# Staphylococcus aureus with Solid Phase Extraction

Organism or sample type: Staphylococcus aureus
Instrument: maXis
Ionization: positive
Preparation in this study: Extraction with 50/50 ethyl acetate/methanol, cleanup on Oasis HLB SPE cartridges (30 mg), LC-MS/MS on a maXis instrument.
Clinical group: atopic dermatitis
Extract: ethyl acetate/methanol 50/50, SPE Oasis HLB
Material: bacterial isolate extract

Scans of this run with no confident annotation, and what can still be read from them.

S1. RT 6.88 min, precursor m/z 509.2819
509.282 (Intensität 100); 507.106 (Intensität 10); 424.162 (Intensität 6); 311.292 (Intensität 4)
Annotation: The ion is C29H43NaO4P+. Another ion of the same compound would help confirm this.

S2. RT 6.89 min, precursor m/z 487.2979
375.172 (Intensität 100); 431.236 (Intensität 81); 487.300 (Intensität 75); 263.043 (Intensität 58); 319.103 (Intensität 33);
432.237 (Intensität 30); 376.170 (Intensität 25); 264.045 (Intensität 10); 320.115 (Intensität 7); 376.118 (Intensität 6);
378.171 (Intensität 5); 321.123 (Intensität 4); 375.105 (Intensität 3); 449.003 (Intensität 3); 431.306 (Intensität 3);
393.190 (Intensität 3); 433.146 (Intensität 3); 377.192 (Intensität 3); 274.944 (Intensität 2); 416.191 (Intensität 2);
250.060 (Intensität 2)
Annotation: [M+H]+ of C29H43O4P; best candidate, uncertain: CC(C)(C)c1cc2c(c(C(C)(C)C)c1)OP(=O)(O)Oc1c(cc(C(C)(C)C)cc1C(C)(C)C)C2. Likely class: Organic phosphoric acids and derivatives. (p = 0.56).
Ranked candidates for C29H43O4P [M+H]+: CC(C)(C)c1cc2c(c(C(C)(C)C)c1)OP(=O)(O)Oc1c(cc(C(C)(C)C)cc1C(C)(C)C)C2 0.56; COP1(=O)Oc2c(cc(C(C)(C)C)cc2C(C)(C)C)-c2cc(C(C)(C)C)cc(C(C)(C)C)c2O1 0.03; CC(C)(C)c1cc(C(C)(C)C)c2cc1Cc1cc(c(C(C)(C)C)cc1C(C)(C)C)OP(=O)(O)O2 0.03; not listed 0.38
Assigned peaks: m/z 263.043 C13H12O4P+; m/z 321.123 C17H22O4P+; m/z 375.172 C21H28O4P+; m/z 431.236 C25H36O4P+; m/z 487.300 C29H44O4P+ (precursor)

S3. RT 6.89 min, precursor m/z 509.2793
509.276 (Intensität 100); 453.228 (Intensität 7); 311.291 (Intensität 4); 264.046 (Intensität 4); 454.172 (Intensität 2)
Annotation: Tentative composition C29H43NaO4P+. Another ion of the same compound would help confirm this.

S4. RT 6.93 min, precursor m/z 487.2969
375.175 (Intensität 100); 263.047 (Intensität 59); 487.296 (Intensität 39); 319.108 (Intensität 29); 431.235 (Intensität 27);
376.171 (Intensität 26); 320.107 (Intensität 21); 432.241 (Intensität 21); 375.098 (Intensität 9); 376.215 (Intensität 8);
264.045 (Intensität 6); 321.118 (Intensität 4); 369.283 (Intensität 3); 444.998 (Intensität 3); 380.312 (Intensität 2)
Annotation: Tentative composition C29H44O4P+. A better scan would help confirm this.

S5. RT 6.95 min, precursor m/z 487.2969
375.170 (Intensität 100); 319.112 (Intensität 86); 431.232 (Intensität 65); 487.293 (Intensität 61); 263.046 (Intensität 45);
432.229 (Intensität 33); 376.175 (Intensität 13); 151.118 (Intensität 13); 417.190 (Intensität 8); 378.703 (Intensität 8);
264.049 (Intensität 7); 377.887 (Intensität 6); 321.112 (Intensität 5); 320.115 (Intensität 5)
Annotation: [M+H]+ of C29H43O4P; best candidate, uncertain: CC(C)(C)c1cc2c(c(C(C)(C)C)c1)OP(=O)(O)Oc1c(cc(C(C)(C)C)cc1C(C)(C)C)C2. Likely class: Organic phosphoric acids and derivatives. A better scan would help confirm this. (p = 0.51).
Ranked candidates for C29H43O4P [M+H]+: CC(C)(C)c1cc2c(c(C(C)(C)C)c1)OP(=O)(O)Oc1c(cc(C(C)(C)C)cc1C(C)(C)C)C2 0.51; COP1(=O)Oc2c(cc(C(C)(C)C)cc2C(C)(C)C)-c2cc(C(C)(C)C)cc(C(C)(C)C)c2O1 0.03; CC(C)(C)c1cc(C(C)(C)C)c2cc1Cc1cc(c(C(C)(C)C)cc1C(C)(C)C)OP(=O)(O)O2 0.03; not listed 0.43
Assigned peaks: m/z 375.170 C21H28O4P+; m/z 431.232 C25H36O4P+; m/z 487.293 C29H44O4P+ (precursor)

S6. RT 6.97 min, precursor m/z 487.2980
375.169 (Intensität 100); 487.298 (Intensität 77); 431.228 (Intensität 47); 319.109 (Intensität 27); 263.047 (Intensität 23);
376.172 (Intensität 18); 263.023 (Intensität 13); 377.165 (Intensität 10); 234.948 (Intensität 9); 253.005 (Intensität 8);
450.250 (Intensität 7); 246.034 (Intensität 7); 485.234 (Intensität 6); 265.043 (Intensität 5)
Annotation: [M+H]+ of C29H43O4P; best candidate, uncertain: CC(C)(C)c1cc2c(c(C(C)(C)C)c1)OP(=O)(O)Oc1c(cc(C(C)(C)C)cc1C(C)(C)C)C2. Likely class: Organic phosphoric acids and derivatives. A better scan would help confirm this. (p = 0.50).
Ranked candidates for C29H43O4P [M+H]+: CC(C)(C)c1cc2c(c(C(C)(C)C)c1)OP(=O)(O)Oc1c(cc(C(C)(C)C)cc1C(C)(C)C)C2 0.50; COP1(=O)Oc2c(cc(C(C)(C)C)cc2C(C)(C)C)-c2cc(C(C)(C)C)cc(C(C)(C)C)c2O1 0.03; CC(C)(C)c1cc(C(C)(C)C)c2cc1Cc1cc(c(C(C)(C)C)cc1C(C)(C)C)OP(=O)(O)O2 0.03; not listed 0.44
Assigned peaks: m/z 319.109 C17H20O4P+; m/z 375.169 C21H28O4P+; m/z 487.298 C29H44O4P+ (precursor)

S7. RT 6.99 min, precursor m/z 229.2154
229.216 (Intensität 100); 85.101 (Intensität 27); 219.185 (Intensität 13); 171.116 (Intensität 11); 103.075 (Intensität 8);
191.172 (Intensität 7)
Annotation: Likely formula C14H28O2 ([M+H]+, ion C14H29O2+). (p = 0.78).
Ranked candidates for C14H28O2 [M+H]+: Dodecyl acetate, CCCCCCCCCCCCOC(C)=O 0.40; Methyl-4,8-dimethylundecanate, CCCC(C)CCCC(C)CCC(=O)OC 0.03; not listed 0.57
Assigned peaks: m/z 85.101 C6H13+; m/z 103.075 C5H11O2+; m/z 229.216 C14H29O2+ (precursor)

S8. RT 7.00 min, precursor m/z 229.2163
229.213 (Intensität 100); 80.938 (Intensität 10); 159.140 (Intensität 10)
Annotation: The ion is C14H29O2+. A better scan would help confirm this.
